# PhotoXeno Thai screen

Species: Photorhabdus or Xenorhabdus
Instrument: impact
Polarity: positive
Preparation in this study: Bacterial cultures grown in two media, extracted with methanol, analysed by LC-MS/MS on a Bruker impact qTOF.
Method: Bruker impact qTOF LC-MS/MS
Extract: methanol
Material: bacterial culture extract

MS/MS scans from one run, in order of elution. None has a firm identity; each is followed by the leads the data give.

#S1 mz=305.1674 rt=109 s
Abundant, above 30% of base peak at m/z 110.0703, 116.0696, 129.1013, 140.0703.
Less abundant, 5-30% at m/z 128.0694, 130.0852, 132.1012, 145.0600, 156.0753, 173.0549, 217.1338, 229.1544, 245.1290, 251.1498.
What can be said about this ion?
By mass alone: 116.0696 C5H10NO2+. Candidate ion formulas, none certain: C13H25N2O6+ 0.16.

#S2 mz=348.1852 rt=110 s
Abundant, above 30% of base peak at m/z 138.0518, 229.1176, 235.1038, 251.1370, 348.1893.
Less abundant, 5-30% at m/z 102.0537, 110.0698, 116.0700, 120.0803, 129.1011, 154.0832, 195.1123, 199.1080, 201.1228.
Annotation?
By mass alone: 116.0700 C5H10NO2+, 102.0537 C4H8NO2+.

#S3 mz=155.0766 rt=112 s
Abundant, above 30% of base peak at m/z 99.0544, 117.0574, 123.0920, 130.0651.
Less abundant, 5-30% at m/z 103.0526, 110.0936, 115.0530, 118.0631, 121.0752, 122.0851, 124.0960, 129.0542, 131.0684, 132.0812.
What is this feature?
Unknown.

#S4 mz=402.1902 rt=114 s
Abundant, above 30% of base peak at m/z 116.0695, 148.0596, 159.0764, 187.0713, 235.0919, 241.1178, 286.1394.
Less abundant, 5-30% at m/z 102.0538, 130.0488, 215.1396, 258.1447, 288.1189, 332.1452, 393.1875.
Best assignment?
By mass alone: 116.0695 C5H10NO2+, 102.0538 C4H8NO2+.

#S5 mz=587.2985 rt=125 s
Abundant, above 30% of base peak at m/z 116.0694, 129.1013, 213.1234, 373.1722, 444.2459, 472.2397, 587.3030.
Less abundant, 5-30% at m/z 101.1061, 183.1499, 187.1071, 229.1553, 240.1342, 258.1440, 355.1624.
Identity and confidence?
By mass alone: 116.0694 C5H10NO2+, 101.1061 C5H13N2+.

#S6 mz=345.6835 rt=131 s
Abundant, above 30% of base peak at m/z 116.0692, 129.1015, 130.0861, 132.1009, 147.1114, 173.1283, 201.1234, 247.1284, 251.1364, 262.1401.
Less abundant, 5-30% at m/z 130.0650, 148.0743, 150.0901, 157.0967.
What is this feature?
By mass alone: 116.0692 C5H10NO2+.

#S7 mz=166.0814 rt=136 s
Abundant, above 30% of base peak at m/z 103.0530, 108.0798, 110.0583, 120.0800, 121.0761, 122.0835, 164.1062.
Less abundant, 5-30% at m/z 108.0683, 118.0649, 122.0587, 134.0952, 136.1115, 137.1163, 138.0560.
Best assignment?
No confident match or formula.

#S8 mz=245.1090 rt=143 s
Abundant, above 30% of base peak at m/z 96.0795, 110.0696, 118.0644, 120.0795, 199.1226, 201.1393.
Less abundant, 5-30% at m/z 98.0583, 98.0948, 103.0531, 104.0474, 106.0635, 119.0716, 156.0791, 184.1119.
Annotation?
Candidate ion formulas, none certain: C14H17N2S+ 0.75. Under C14H17N2S+: fragment formulas: 201.1393 C13H17N2+, 199.1226 C13H15N2+, 184.1119 C13H14N+, 156.0791 C11H10N+, 118.0644 C8H8N+, 106.0635 C7H8N+, 104.0474 C7H6N+, 103.0531 C8H7+, 98.0948 C6H12N+, 96.0795 C6H10N+.

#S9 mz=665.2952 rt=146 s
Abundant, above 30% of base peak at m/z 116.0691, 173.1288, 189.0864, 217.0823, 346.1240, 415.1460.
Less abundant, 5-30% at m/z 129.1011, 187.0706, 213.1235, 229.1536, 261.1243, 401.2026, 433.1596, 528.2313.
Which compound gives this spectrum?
By mass alone: 116.0691 C5H10NO2+.

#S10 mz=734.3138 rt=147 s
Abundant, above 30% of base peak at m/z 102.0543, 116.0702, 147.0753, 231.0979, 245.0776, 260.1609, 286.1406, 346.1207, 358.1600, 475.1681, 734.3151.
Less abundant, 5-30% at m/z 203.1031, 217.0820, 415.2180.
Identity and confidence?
By mass alone: 116.0702 C5H10NO2+, 102.0543 C4H8NO2+.

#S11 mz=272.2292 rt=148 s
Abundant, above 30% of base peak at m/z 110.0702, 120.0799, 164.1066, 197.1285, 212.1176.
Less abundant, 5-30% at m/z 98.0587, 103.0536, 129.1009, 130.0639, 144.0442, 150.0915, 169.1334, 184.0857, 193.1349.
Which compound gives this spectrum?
No annotation.

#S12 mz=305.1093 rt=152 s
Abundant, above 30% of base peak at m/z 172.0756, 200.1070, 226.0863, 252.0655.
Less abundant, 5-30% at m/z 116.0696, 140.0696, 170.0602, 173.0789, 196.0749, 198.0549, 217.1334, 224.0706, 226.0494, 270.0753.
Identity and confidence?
By mass alone: 116.0696 C5H10NO2+. Candidate ion formulas, none certain: C15H17N2O5+ 0.11.

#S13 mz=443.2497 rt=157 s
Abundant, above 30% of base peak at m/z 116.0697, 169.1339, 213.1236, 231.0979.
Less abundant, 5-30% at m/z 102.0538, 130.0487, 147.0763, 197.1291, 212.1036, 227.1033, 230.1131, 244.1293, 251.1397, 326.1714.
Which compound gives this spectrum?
By mass alone: 116.0697 C5H10NO2+, 102.0538 C4H8NO2+. Candidate ion formulas, none certain: C25H35N2O5+ 0.12.

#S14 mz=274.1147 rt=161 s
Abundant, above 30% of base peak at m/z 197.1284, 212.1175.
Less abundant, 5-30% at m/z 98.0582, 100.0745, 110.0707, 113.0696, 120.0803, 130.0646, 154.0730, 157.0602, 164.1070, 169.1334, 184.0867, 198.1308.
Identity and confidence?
Unknown.

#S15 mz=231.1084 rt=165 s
Abundant, above 30% of base peak at m/z 125.0701 [C6H9N2O+], 213.1023 [C13H13N2O+ (loss of H2O)].
Less abundant, 5-30% at m/z 104.0484 [C7H6N+], 116.0487 [C8H6N+], 116.0696 [C5H10NO2+], 117.0562, 153.1022, 169.0764 [C11H9N2+ (loss of C2H6O2)], 170.0838, 181.0975 [C9H13N2O2+ (loss of C4H2)], 214.1050, 229.0968.
Low abundance, below 5% at m/z 110.0586 [C6H8NO+], 128.0698 [C6H10NO2+].
Annotation?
Ion C13H15N2O2+, likely [M+H]+ of C13H14N2O2; structure open.

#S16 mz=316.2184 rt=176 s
Abundant, above 30% of base peak at m/z 116.0694 [C5H10NO2+], 130.0860 [C6H12NO2+], 142.1218 [C8H16NO+], 147.1123 [C6H15N2O2+].
Less abundant, 5-30% at m/z 102.0532 [C4H8NO2+], 104.0515, 127.0855 [C6H11N2O+], 130.0487 [C5H8NO3+], 130.0650 [C9H8N+], 142.0856 [C7H12NO2+], 148.0599 [C5H10NO4+], 170.1172 [C9H16NO2+], 173.1275 [C8H17N2O2+], 175.0903.
What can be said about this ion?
Ion formula probably C15H30N3O4+.

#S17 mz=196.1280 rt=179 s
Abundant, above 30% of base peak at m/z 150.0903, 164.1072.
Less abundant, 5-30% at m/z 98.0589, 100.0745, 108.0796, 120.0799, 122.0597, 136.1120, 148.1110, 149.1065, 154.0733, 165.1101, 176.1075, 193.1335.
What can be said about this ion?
Not annotated.

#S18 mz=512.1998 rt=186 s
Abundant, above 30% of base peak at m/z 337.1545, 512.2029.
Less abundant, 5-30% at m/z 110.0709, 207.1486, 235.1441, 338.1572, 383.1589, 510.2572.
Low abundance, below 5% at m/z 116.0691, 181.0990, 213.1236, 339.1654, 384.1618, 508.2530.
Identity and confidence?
Mass differences fit C5H7NO3 to 383.1589. By mass alone: 116.0691 C5H10NO2+.

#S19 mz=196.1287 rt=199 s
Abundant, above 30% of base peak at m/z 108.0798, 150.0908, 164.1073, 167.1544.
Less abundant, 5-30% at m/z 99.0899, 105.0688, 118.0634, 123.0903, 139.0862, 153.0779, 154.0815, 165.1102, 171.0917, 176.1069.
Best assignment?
Mass differences fit C3H6 to 154.0815.

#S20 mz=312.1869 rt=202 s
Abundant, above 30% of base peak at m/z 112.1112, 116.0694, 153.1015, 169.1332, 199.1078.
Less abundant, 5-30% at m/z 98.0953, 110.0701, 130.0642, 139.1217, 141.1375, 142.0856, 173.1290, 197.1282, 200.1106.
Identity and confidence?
By mass alone: 141.1375 C8H17N2+, 116.0694 C5H10NO2+, 112.1112 C7H14N+, 98.0953 C6H12N+.

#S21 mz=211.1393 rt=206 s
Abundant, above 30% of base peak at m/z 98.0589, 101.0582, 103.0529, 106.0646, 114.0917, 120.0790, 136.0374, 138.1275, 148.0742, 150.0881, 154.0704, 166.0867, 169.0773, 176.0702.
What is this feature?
By mass alone: 138.1275 C9H16N+.

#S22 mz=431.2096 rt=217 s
Abundant, above 30% of base peak at m/z 116.0695 [C5H10NO2+], 203.0664 [C7H11N2O5+].
Less abundant, 5-30% at m/z 115.0492 [C4H7N2O2+], 117.0728, 131.0800 [C5H11N2O2+], 157.0605 [C6H9N2O3+], 175.0715 [C6H11N2O4+], 183.1491 [C10H19N2O+], 197.1284 [C10H17N2O2+], 217.1186, 229.1549, 316.1506 [C13H22N3O6+].
Low abundance, below 5% at m/z 211.1443 [C11H19N2O2+], 288.1559.
Identity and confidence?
Ion C18H31N4O8+, likely [M+H]+ of C18H30N4O8; structure open. A better scan would help confirm this.

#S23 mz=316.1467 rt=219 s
Abundant, above 30% of base peak at m/z 116.0695 [C5H10NO2+], 173.1283 [C8H17N2O2+].
Less abundant, 5-30% at m/z 117.0728, 174.1315, 201.1232 [C9H17N2O3+].
What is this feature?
Ion formula probably C13H22N3O6+.

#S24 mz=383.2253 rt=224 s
Abundant, above 30% of base peak at m/z 102.0545 [C4H8NO2+], 110.0697 [C5H8N3+], 116.0696 [C5H10NO2+], 120.0798, 127.0858 [C6H11N2O+], 128.0693 [C6H10NO2+], 129.1015 [C6H13N2O+], 155.0807 [C7H11N2O2+], 169.1341 [C9H17N2O+], 213.1236 [C10H17N2O3+], 229.1549, 244.1659.
Less abundant, 5-30% at m/z 148.0747 [C9H10NO+], 286.1747 [C13H24N3O4+ (loss of C5H7NO)].
What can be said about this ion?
Ion C18H31N4O5+, likely [M+H]+ of C18H30N4O5; structure open. A better scan would help confirm this.

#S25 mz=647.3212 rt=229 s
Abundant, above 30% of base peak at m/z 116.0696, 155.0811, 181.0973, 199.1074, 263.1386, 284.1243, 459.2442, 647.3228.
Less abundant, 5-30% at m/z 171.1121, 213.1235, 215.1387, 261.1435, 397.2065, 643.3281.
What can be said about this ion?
By mass alone: 116.0696 C5H10NO2+.

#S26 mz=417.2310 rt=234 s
Abundant, above 30% of base peak at m/z 102.0537 [C4H8NO2+], 110.0703 [C5H8N3+], 116.0696 [C5H10NO2+], 159.0768 [C6H11N2O3+], 173.1286 [C8H17N2O2+], 187.0712 [C7H11N2O4+], 213.1232 [C10H17N2O3+].
Less abundant, 5-30% at m/z 129.1006 [C6H13N2O+], 130.0487 [C5H8NO3+], 141.0656 [C6H9N2O2+], 166.0616, 201.1225 [C9H17N2O3+], 231.1702 [C11H23N2O3+], 303.0975.
Best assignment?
Ion formula probably C18H33N4O7+. A better scan would help confirm this.

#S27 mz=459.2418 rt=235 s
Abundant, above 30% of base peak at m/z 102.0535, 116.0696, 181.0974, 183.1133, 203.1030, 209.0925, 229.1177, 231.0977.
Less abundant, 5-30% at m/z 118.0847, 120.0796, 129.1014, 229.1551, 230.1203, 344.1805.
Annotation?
By mass alone: 118.0847 C5H12NO2+, 116.0696 C5H10NO2+, 102.0535 C4H8NO2+.

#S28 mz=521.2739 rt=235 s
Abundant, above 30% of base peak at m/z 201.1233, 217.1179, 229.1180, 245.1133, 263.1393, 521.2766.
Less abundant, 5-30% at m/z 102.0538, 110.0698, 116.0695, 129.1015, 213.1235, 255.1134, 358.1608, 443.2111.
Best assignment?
By mass alone: 116.0695 C5H10NO2+, 102.0538 C4H8NO2+.

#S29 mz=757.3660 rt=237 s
Abundant, above 30% of base peak at m/z 157.0970 [C7H13N2O2+], 185.0926 [C8H13N2O3+], 411.1867, 524.2722, 757.3707 [precursor].
Less abundant, 5-30% at m/z 116.0697 [C5H10NO2+], 213.1233 [C10H17N2O3+], 227.1028, 282.1451, 324.1547, 340.1862, 496.2751, 573.2879, 670.3414 [C29H48N7O11+ (loss of C3H5NO2)].
What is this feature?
Ion C32H53N8O13+, likely [M+H]+ of C32H52N8O13; structure open.
